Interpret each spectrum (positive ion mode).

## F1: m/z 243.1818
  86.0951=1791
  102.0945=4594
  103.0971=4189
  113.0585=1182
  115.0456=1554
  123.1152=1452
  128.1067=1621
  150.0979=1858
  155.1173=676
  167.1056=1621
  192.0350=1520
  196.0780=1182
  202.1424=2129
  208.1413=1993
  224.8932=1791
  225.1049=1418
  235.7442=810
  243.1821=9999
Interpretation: Low-mass fragments fit 103.0971 C3H11N4+, 86.0951 C5H12N+. Formula: undetermined. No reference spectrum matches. tR 2.1 min.

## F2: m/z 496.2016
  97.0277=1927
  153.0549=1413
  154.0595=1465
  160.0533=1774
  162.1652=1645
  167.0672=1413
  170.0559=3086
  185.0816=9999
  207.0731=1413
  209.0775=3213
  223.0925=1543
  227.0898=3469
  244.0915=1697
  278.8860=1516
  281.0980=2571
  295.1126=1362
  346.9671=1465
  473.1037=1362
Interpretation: [M+NH4]+ of C20H30O13; a weak lead is Kelampayoside A, COc1cc(OC2OC(COC3OCC(O)(CO)C3O)C(O)C(O)C2O)cc(OC)c1OC or something close to it. tR 2.2 min.

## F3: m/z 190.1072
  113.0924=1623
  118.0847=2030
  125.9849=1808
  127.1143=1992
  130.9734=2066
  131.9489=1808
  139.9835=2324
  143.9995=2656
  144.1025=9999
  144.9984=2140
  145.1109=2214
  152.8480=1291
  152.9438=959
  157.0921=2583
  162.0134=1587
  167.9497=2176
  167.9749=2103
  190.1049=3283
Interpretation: Best ion formula, uncertain: C8H16NO4+. Much of the strong signal is not assigned to this ion. tR 2.2 min.

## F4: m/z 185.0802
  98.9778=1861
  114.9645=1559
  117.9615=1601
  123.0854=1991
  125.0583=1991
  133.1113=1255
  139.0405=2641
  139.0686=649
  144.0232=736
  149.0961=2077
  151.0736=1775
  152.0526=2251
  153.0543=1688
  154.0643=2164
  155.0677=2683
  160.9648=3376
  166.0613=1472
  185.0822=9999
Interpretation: Ion formula C9H13O4+; adduct and structure open. This scan alone may not settle the call. tR 2.3 min.

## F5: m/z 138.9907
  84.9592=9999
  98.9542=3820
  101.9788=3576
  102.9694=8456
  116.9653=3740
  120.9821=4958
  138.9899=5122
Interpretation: Likely inorganic or metal-containing ion. tR 1.9 min.

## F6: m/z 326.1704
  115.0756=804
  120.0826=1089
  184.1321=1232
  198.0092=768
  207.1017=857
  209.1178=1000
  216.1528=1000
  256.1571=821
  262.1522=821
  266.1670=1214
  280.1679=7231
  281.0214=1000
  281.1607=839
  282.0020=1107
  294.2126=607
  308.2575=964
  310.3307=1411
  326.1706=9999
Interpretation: Best ion formula, uncertain: C15H24N3O5+. This scan alone may not settle the call. tR 2.2 min.

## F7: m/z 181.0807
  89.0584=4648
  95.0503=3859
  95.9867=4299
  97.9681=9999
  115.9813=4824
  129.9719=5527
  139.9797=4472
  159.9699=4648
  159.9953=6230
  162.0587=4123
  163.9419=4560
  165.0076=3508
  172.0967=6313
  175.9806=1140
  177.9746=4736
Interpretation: Low-mass fragments fit 89.0584 C4H9O2+. Formula: undetermined. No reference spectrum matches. tR 1.8 min.

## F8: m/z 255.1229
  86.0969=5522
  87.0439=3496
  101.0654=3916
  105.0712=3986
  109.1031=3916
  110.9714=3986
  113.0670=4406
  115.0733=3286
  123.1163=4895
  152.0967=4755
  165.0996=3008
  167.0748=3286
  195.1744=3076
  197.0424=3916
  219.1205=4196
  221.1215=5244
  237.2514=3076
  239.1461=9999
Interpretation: Low-mass fragments fit 87.0439 C4H7O2+, 86.0969 C5H12N+. Formula: undetermined. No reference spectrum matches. tR 2.3 min.

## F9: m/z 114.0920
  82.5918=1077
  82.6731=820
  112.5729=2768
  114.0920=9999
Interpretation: Ion formula C6H12NO+; adduct and structure open. This scan alone may not settle the call. tR 2.3 min.

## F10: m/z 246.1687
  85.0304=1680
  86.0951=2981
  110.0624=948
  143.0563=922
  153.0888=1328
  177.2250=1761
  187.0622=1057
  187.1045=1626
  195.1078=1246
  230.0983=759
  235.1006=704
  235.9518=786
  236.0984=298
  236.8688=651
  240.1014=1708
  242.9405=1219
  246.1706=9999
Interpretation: Best ion formula, uncertain: C12H24NO4+. This scan alone may not settle the call. tR 2.1 min.

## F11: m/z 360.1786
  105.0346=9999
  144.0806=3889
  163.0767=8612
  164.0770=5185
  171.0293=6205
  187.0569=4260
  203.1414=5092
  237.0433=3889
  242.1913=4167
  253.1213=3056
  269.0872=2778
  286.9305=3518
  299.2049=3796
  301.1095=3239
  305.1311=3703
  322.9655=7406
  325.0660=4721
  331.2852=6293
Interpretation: Best ion formula, uncertain: C20H26NO5+. This scan alone may not settle the call. Much of the strong signal is not assigned to this ion. tR 2.0 min.

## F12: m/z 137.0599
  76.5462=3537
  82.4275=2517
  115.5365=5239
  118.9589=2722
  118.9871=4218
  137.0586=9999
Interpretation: Best ion formula, uncertain: C8H9O2+. This scan alone may not settle the call. Much of the strong signal is not assigned to this ion. tR 2.3 min.

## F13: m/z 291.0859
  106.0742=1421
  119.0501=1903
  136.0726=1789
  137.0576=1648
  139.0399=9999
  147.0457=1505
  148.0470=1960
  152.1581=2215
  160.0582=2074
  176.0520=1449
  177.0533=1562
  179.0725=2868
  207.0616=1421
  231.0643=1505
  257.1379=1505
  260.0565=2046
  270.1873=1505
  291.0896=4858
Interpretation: Likely formula C15H14O6 ([M+H]+, ion C15H15O6+). Much of the strong signal is not assigned to this ion. tR 2.2 min.

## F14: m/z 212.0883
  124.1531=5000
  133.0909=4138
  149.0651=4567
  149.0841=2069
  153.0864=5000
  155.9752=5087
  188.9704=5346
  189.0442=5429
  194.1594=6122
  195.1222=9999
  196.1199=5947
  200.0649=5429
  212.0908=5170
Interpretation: Ion formula C8H15NNaO4+; adduct and structure open. This ion alone may not settle the call. Much of the strong signal is not assigned to this ion. tR 2.2 min.

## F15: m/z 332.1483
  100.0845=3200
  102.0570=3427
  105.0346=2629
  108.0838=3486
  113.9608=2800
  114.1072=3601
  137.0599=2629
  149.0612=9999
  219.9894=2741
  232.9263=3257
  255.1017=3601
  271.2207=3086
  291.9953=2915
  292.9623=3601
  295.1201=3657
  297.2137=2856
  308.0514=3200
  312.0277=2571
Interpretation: Best ion formula, uncertain: C18H22NO5+. Much of the strong signal is not assigned to this ion. tR 2.1 min.

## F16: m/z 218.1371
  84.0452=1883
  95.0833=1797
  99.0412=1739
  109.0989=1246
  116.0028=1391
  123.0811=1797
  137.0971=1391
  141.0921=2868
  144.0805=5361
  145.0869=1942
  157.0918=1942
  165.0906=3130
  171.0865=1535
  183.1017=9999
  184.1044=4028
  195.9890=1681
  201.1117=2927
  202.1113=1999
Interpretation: Best ion formula, uncertain: C10H20NO4+. tR 2.1 min.
Fragment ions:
84.0452: C4H6NO+
123.0811: C8H11O+ loss of C2H9NO3
137.0971: C9H13O+ loss of CH7NO3
141.0921: C8H13O2+ loss of C2H7NO2
165.0906: C10H13O2+ loss of 2 H2O + NH3
183.1017: C10H15O3+ loss of H2O + NH3
201.1117: C10H17O4+ loss of NH3

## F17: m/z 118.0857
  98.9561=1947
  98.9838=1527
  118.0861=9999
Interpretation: Ion formula C5H12NO2+; adduct and structure open. This scan alone may not settle the call. tR 2.4 min.

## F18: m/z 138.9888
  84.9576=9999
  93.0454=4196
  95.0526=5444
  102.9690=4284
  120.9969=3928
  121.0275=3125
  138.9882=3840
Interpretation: Likely inorganic or metal-containing ion. This scan alone may not settle the call. tR 1.8 min.

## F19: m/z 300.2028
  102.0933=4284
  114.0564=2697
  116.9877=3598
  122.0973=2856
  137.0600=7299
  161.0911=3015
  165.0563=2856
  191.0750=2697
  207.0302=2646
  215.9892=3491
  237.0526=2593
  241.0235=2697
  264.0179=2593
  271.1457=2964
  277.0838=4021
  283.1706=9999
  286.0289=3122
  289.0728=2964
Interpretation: Ion formula C12H30NO7+; adduct and structure open. This scan alone may not settle the call. Much of the strong signal is not assigned to this ion. tR 2.2 min.

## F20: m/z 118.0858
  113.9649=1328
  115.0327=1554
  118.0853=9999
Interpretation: Ion formula C5H12NO2+; adduct and structure open. This scan alone may not settle the call. tR 1.8 min.

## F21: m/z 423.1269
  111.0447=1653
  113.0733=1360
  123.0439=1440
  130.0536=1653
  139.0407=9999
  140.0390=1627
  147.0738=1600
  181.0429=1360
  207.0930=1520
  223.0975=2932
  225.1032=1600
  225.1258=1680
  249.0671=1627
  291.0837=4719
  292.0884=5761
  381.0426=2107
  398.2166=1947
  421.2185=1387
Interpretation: Best ion formula, uncertain: C20H23O10+. Much of the strong signal is not assigned to this ion. tR 2.1 min.

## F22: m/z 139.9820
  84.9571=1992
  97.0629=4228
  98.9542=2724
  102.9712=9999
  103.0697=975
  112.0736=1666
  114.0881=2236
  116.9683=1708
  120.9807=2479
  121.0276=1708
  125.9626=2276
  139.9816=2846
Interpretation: Likely inorganic or metal-containing ion. This scan alone may not settle the call. tR 1.7 min.

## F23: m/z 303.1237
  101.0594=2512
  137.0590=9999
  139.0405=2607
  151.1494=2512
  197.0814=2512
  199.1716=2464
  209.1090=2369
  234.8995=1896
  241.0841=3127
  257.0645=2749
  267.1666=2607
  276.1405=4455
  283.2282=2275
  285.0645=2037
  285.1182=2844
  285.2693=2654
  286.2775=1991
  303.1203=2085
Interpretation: Best ion formula, uncertain: C17H19O5+. Much of the strong signal is not assigned to this ion. tR 2.0 min.

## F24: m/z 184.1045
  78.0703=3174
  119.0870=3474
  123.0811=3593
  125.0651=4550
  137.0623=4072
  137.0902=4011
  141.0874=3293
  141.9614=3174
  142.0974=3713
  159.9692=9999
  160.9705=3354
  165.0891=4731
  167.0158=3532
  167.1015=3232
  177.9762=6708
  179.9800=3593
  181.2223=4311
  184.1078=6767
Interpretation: Best ion formula, uncertain: C10H15O3+. The selected precursor is its M+1 isotope peak. tR 2.0 min.

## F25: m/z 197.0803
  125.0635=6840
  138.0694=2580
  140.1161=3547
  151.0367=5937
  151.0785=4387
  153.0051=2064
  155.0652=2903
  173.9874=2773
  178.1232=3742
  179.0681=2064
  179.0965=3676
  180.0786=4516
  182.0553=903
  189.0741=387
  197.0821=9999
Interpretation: Best ion formula, uncertain: C10H13O4+. Much of the strong signal is not assigned to this ion. tR 2.3 min.

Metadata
Source: Homo sapiens
Instrument: maXis
Time: week 9
Clinical group: healthy
Material: skin swab, Foot
Method: C18 positive ESI, maXis Q-TOF
Treatment: personal products resumed
Study: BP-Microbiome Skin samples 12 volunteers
